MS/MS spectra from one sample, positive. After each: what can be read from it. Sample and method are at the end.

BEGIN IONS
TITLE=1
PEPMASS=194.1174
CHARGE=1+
58.0656 17 C3H8N+
89.0601 1
91.0544 2
93.0700 2
107.0490 6 C7H7O+ loss of C4H9NO
135.0439 59 C8H7O2+ loss of C3H9N
135.0803 7 C9H11O+ loss of C2H5NO
149.0600 2
149.0954 2
150.1068 1
153.0542 2
163.0388 2
184.8116 2
194.1174 100 C11H16NO2+ precursor
END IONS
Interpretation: Ion C11H16NO2+, likely [M]+ of C11H16NO2; structure open. tR 1.1 min.
Ranked candidates for C11H16NO2 [M]+: 52% (4-carboxyphenyl)methyl-trimethylazanium, C[N+](C)(C)Cc1ccc(C(=O)O)cc1; 6% (3-carboxyphenyl)methyl-trimethylazanium, C[N+](C)(C)Cc1cccc(C(=O)O)c1; 42% other

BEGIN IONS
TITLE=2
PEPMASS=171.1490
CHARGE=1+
55.9762 5
69.0174 6
72.0445 64 C3H6NO+ loss of C6H13N
83.0856 24 C6H11+ loss of C3H8N2O
89.0709 84 C3H9N2O+ loss of C6H10
89.9392 6
95.0489 8
107.9501 11
125.9607 13
130.9661 31
143.0856 8
148.9769 70
171.1490 100 C9H19N2O+ precursor
END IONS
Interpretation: Tentatively 3-Cyclohexyl-1,1-dimethylurea, CN(C)C(=O)NC1CCCCC1 (C9H18N2O, [M+H]+). tR 1.3 min.
Ranked candidates for C9H18N2O [M+H]+: 59% 3-Cyclohexyl-1,1-dimethylurea, CN(C)C(=O)NC1CCCCC1; 41% other

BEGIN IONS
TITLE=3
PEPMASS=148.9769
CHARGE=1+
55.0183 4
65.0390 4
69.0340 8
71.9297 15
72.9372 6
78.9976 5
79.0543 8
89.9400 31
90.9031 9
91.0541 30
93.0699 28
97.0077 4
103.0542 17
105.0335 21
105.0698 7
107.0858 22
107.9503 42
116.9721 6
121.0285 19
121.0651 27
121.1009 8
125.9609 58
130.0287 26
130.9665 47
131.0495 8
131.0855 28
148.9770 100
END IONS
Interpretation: Likely iron adduct ion: FeC2H7NO3+. tR 1.3 min.

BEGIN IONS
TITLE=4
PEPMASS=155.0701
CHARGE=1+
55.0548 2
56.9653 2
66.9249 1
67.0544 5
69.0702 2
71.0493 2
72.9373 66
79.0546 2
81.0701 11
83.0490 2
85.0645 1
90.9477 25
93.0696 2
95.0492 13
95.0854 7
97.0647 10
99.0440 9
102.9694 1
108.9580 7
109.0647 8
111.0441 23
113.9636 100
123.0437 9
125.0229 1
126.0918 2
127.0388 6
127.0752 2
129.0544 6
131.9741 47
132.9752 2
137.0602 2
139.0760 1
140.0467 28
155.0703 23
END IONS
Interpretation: Ion C8H11O3+, likely [M+H]+ of C8H10O3; structure open. Much of the strong signal is not assigned to this ion. tR 1.3 min.

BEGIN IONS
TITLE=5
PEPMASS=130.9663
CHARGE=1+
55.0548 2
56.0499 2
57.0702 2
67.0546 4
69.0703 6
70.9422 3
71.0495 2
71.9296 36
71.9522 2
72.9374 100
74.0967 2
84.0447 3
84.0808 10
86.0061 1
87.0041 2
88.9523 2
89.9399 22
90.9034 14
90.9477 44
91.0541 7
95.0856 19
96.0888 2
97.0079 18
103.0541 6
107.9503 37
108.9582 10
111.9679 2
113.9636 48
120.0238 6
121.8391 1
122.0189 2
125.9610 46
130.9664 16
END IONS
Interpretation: Reads as inorganic or metal-containing ion. tR 1.1 min.

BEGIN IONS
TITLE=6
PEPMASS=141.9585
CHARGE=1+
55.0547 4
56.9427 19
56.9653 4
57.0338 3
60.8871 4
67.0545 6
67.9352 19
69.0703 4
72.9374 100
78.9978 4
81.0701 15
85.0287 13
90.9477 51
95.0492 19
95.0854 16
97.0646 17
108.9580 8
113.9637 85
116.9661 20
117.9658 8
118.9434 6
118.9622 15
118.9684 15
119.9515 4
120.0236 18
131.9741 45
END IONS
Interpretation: Reads as inorganic or metal-containing ion. tR 1.2 min.

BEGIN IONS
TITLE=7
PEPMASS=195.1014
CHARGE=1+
58.0656 19
70.9846 2
79.0544 9 C6H7+
84.9606 3
91.0546 2 C7H7+
97.1007 3 C7H13+ loss of C4H2O3
105.0697 5 C8H9+ loss of C3H6O3
107.0491 5 C7H7O+ loss of C4H8O2
107.0854 42 C8H11+ loss of C3H4O3
121.0648 4 C8H9O+ loss of C3H6O2
121.1012 12 C9H13+ loss of C2H2O3
131.0854 21 C10H11+ loss of CH2O2 + H2O
133.1006 10 C10H13+ loss of CH2O3
135.0440 62 C8H7O2+ loss of C3H8O
135.0802 35 C9H11O+ loss of C2H4O2
136.0475 12
149.0596 4 C9H9O2+ loss of C2H6O
149.0960 45 C10H13O+ loss of CH2O2
150.0904 3
151.0751 2
153.0905 11 C9H13O2+ loss of C2H2O
159.0803 2 C11H11O+ loss of 2 H2O
167.0690 3
177.0544 5
177.0904 32 C11H13O2+ loss of H2O
178.0860 4
180.0415 5
195.1014 100 C11H15O3+ precursor
END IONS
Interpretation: Ion C11H15O3+, likely [M+H]+ of C11H14O3; structure open. tR 1.2 min.
Ranked candidates for C11H14O3 [M+H]+: 19% Galiellalactone, CC1C=C2C(=O)OC3CCC(C1)C23O; 6% Dehydrololiolide, (R)-, CC1(C)CC(=O)CC2(C)OC(=O)C=C12; 4% 4a,5-dimethyl-4,5,6,7-tetrahydroisochromene-1,3-dione, CC1CCC=C2C(=O)OC(=O)CC21C; 3% 8-methyl-2-oxatricyclo[6.3.0.01,5]undecane-3,9-dione, CC12CCC3CC(=O)OC31CCC2=O; 68% other

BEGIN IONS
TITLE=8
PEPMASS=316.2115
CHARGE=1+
72.0809 8 C4H10N+
84.0807 6 C5H10N+
85.0648 6 C5H9O+
123.1168 5 C9H15+
154.1218 7 C9H16NO+
159.0645 35 C7H11O4+
170.1172 5 C9H16NO2+
172.1330 39 C9H18NO2+
176.0916 30 C7H14NO4+
216.1229 91 C10H18NO4+
316.2120 100 C16H30NO5+ precursor
END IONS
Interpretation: Tentatively COC(=O)CCC(=O)OCCN1C(C)(C)CC(O)CC1(C)C (C16H29NO5, [M+H]+). tR 1.2 min.
Ranked candidates for C16H29NO5 [M+H]+: 62% COC(=O)CCC(=O)OCCN1C(C)(C)CC(O)CC1(C)C; 6% C=C(CC(=O)OC)OOCCN1C(C)(C)CC(O)CC1(C)C; 3% COC(=O)CCC(=O)OCCN1C(C)(C)CCC(O)C1(C)C; 29% other

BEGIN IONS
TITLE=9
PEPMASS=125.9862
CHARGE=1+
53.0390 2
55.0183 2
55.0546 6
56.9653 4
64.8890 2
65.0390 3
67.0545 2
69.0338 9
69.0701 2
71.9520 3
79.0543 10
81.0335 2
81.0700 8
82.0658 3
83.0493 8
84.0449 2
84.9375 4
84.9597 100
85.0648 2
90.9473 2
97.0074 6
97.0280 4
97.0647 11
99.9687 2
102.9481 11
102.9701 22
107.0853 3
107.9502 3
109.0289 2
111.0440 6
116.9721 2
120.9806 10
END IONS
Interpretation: Reads as inorganic or metal-containing ion. A better scan would help confirm this. tR 1.2 min.

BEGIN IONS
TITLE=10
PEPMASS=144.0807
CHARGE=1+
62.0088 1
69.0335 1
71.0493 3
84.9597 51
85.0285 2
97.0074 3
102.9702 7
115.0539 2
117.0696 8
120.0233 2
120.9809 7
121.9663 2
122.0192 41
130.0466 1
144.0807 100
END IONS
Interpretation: Tentative composition C10H10N+. The call may need more than this one scan. tR 1.2 min.

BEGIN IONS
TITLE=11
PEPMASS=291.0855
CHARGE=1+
114.9650 6
115.1325 5
123.0440 43 C7H7O2+
139.0390 100 C7H7O3+
147.0435 20 C9H7O2+
151.0396 5 C8H7O3+
165.0550 10 C9H9O3+
186.0141 7
229.2611 5
271.9391 5
291.0822 9
END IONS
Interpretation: [M+H]+ of C15H14O6, probably epicatechin, Oc1cc(O)c2c(c1)OC(c1ccc(O)c(O)c1)C(O)C2. Likely class: Flavonoids. tR 1.2 min.
Ranked candidates for C15H14O6 [M+H]+: 82% epicatechin, Oc1cc(O)c2c(c1)OC(c1ccc(O)c(O)c1)C(O)C2; 18% other

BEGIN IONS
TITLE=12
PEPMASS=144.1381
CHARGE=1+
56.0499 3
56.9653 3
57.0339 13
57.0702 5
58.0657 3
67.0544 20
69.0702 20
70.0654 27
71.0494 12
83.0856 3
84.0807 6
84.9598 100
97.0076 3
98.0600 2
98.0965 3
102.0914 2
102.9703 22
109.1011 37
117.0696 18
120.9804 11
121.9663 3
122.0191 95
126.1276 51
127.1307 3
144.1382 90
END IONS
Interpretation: Ion C8H18NO+, likely [M+H]+ of C8H17NO; structure open. tR 1.3 min.

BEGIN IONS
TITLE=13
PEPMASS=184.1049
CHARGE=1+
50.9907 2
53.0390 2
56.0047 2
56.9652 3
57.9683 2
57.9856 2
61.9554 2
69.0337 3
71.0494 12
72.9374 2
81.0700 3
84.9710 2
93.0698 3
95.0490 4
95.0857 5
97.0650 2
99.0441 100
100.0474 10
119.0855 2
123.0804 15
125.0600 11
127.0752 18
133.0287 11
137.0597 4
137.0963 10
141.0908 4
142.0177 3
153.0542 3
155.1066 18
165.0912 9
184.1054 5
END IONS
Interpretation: The ion is C10H15O3+. What was isolated is the M+1 isotope of that ion. tR 1.3 min.

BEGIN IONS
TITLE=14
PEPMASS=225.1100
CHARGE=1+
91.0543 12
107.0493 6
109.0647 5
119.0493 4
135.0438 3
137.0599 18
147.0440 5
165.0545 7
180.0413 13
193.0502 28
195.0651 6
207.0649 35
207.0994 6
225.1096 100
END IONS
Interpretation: Neutral losses: H2O to 207.0994. No confident formula. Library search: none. tR 1.2 min.

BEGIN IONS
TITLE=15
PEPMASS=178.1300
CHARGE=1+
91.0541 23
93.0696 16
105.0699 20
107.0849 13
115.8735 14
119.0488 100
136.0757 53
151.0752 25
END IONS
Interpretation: No confident formula. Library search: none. tR 1.1 min.

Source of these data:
Organism: Homo sapiens
Acquired on: Q Exactive
Time: visit 1
Method: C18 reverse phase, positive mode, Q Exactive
Treatment: baseline (normal sleep)
Material: stool
Extract: ethanol-water (9:1)
Study: ONR Primary - Stool
MassIVE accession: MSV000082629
